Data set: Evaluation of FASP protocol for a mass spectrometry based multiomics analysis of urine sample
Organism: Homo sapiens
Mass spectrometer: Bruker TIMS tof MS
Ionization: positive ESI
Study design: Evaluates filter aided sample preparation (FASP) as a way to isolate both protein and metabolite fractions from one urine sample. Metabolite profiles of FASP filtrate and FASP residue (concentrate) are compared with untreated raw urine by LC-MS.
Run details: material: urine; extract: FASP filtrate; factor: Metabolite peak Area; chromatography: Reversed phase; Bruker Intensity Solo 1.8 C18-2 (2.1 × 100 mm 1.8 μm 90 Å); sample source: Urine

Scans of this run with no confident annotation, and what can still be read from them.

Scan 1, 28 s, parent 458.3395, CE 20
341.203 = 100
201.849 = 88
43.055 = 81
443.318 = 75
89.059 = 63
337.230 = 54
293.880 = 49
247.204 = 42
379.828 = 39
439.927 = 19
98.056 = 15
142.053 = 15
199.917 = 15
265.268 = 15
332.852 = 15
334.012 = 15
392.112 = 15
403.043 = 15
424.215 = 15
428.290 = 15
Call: Fragments with one fitting formula: 89.059 C4H9O2+, 43.055 C3H7+. Often a marker: 89.059 (polyethylene glycol unit); isomers are possible.

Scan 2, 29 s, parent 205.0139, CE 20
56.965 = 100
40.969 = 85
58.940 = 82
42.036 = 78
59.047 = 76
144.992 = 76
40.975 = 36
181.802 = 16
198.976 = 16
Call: Likely inorganic or metal-containing ion. Confidence 0.65. The spectrum may be mixed.

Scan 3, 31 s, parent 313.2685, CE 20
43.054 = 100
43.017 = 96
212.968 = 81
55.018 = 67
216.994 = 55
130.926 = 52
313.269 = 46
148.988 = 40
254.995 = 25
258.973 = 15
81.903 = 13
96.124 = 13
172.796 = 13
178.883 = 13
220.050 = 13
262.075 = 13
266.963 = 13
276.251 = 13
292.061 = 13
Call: Fragments with one fitting formula: 55.018 C3H3O+, 43.054 C3H7+, 43.017 C2H3O+.

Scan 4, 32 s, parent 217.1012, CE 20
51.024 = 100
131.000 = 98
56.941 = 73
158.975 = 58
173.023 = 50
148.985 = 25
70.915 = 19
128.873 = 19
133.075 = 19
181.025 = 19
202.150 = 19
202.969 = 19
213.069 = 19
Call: Likely inorganic or metal-containing ion. A better scan would help confirm this. Confidence 0.78.

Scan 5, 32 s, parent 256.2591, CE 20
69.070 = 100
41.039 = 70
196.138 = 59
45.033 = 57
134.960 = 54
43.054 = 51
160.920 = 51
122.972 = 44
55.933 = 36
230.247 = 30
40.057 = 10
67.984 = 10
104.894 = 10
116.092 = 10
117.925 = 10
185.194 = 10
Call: Tentative composition C16H34NO+. A better scan would help confirm this. Confidence 0.70.
Peaks:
230.247 C14H32NO+ (C2H2 lost)
69.070 C5H9+ (C11H25NO lost)
45.033 C2H5O+
43.054 C3H7+
41.039 C3H5+

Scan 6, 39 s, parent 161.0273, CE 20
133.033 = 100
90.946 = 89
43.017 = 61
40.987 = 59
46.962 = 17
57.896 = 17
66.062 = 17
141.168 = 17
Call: Losses from the precursor: CO to 133.033. Fragments with one fitting formula: 43.017 C2H3O+. The spectrum may be mixed.

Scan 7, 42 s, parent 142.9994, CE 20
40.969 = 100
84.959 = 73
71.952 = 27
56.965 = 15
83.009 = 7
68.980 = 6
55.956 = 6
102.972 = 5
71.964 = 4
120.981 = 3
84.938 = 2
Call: Likely inorganic or metal-containing ion. Confidence 0.80.

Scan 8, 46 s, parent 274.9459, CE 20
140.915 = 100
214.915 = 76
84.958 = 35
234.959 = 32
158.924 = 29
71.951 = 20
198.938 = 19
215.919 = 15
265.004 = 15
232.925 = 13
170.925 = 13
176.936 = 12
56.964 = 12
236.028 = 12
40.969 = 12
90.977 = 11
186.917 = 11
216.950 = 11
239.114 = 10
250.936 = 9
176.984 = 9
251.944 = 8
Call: Likely inorganic or metal-containing ion. Confidence 0.80.
